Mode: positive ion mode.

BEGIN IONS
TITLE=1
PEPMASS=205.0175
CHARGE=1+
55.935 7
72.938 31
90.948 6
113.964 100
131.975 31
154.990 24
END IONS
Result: Likely inorganic or metal-containing ion. tR 940 s.

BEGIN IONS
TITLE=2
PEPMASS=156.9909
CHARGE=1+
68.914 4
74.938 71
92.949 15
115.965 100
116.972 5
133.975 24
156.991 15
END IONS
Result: Likely inorganic or metal-containing ion. tR 934 s.

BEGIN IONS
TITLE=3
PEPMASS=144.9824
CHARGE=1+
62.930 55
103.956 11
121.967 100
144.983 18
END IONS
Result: Likely inorganic or metal-containing ion. tR 932 s.

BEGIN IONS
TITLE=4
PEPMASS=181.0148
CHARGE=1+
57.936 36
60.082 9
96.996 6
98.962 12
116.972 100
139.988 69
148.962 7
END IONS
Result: Likely inorganic or metal-containing ion. tR 929 s.

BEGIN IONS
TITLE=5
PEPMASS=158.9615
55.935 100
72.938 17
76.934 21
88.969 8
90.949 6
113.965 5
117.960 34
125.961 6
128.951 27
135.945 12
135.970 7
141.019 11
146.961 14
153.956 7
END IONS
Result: Likely inorganic or metal-containing ion. tR 940 s.

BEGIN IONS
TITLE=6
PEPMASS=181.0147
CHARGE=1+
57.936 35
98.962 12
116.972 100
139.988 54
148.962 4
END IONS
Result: Likely inorganic or metal-containing ion. tR 935 s.

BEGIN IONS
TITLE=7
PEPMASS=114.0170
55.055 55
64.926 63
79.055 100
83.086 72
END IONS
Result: Likely inorganic or metal-containing ion. A better scan would help confirm this. tR 934 s.

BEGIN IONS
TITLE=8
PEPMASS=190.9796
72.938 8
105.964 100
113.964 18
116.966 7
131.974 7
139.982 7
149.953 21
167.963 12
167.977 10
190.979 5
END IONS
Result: Likely inorganic or metal-containing ion. tR 943 s.

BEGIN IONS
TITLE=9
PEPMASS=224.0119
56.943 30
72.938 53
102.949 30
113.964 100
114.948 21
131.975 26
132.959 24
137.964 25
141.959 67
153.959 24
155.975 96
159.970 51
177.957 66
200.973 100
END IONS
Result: Likely inorganic or metal-containing ion. tR 939 s.

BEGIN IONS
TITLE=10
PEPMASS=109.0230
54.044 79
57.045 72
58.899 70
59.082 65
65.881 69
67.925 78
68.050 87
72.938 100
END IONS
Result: Likely inorganic or metal-containing ion. A better scan would help confirm this. tR 938 s.

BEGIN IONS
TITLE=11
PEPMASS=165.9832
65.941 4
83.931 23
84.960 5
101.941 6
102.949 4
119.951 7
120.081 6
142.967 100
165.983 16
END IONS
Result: Likely inorganic or metal-containing ion. tR 943 s.

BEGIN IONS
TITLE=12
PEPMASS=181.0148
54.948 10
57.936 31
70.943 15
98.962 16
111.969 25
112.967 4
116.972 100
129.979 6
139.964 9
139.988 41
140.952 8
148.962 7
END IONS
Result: Likely inorganic or metal-containing ion. tR 940 s.

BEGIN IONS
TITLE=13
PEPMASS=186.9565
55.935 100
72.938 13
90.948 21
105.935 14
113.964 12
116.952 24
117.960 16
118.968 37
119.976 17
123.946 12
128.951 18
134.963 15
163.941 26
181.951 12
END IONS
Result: Likely inorganic or metal-containing ion. tR 941 s.

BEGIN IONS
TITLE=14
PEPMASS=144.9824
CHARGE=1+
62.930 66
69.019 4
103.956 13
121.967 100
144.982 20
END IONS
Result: Likely inorganic or metal-containing ion. tR 937 s.

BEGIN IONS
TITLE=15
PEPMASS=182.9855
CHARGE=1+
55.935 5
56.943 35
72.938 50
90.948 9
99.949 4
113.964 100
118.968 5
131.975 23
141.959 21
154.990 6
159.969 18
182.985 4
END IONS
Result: Likely inorganic or metal-containing ion. tR 945 s.

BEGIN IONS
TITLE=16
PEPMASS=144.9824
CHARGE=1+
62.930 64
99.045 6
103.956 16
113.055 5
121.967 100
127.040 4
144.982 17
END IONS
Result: Likely inorganic or metal-containing ion. A better scan would help confirm this. tR 943 s.

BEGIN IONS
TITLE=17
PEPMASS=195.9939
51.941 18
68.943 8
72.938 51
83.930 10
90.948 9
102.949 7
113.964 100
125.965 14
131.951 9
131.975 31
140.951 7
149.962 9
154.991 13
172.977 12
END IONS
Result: Likely inorganic or metal-containing ion. tR 943 s.

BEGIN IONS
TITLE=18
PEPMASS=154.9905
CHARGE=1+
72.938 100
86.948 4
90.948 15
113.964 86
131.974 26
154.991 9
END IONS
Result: Likely inorganic or metal-containing ion. tR 943 s.

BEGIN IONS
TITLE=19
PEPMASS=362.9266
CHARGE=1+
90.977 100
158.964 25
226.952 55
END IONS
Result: Likely inorganic or metal-containing ion. tR 930 s.

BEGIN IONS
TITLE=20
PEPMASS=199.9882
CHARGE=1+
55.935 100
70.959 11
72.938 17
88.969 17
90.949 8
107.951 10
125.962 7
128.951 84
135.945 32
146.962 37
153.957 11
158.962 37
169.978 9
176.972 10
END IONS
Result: Likely inorganic or metal-containing ion. tR 944 s.

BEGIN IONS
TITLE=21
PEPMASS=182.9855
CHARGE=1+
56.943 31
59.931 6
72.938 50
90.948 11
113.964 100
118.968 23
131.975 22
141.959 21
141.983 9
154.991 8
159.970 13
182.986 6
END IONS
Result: Likely inorganic or metal-containing ion. tR 938 s.

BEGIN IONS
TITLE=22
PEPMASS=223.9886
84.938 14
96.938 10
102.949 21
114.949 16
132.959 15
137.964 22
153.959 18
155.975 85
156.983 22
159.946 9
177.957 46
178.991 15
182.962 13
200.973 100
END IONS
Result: Likely inorganic or metal-containing ion. tR 934 s.

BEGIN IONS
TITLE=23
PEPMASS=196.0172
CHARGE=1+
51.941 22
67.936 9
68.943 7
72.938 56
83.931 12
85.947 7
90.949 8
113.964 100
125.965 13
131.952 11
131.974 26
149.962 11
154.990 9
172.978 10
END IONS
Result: Likely inorganic or metal-containing ion. tR 945 s.

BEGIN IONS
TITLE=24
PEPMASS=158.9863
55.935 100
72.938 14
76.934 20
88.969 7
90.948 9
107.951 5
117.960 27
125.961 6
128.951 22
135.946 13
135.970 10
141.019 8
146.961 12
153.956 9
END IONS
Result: Likely inorganic or metal-containing ion. tR 941 s.

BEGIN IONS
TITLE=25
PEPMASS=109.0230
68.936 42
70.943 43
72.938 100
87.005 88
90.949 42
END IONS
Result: Likely inorganic or metal-containing ion. tR 944 s.

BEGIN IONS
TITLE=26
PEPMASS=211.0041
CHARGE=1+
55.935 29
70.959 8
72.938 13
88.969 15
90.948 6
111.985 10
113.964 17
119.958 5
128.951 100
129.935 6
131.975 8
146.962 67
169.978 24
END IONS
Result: Likely inorganic or metal-containing ion. tR 944 s.

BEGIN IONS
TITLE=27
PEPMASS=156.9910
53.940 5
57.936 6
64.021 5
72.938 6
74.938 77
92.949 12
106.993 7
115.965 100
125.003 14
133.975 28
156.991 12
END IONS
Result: Likely inorganic or metal-containing ion. tR 941 s.

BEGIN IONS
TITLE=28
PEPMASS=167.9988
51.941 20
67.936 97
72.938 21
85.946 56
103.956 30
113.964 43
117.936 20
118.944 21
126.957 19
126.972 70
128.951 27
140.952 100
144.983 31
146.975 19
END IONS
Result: Likely inorganic or metal-containing ion. tR 942 s.

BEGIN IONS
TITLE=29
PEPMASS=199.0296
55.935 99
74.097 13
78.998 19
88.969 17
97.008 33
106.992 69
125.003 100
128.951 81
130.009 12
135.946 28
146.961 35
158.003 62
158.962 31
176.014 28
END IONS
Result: Likely inorganic or metal-containing ion. tR 940 s.

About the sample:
Sample origin: Mus musculus domesticus
Acquired on: Q Exactive
Study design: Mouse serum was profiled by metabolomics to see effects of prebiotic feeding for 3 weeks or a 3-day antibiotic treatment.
Sample metadata: material: serum
Project: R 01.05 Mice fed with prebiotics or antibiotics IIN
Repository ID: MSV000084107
